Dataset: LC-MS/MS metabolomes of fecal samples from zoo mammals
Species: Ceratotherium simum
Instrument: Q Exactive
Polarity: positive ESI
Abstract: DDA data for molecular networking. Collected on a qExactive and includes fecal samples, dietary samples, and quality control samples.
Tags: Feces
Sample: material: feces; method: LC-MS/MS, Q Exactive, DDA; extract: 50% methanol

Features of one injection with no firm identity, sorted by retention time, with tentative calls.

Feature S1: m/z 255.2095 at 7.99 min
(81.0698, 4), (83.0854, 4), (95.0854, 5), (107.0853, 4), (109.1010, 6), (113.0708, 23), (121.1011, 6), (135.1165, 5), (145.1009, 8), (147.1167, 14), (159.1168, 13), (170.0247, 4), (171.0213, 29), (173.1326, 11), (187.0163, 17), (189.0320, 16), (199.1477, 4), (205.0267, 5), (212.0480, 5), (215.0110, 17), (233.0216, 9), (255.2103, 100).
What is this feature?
The ion is C19H27+. This scan alone may not settle the call.

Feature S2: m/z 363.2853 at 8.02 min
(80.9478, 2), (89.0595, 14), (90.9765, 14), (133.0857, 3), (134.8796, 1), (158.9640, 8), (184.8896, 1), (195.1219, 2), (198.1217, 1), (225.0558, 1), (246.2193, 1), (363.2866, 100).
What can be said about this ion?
Tentative composition C21H40NaO3+. This scan alone may not settle the call.

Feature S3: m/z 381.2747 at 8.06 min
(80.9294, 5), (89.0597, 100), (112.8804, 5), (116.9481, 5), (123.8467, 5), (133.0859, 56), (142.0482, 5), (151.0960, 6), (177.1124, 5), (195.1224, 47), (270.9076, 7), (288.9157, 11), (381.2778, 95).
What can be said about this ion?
Low-mass fragments fit 133.0859 C6H13O3+, 89.0597 C4H9O2+. Commonly read as 133.0859 (polyethylene glycol unit), 89.0597 (polyethylene glycol unit), though other structures fit. Tentative formulas, best first: C19H42O5P+ (63% of fragment height).
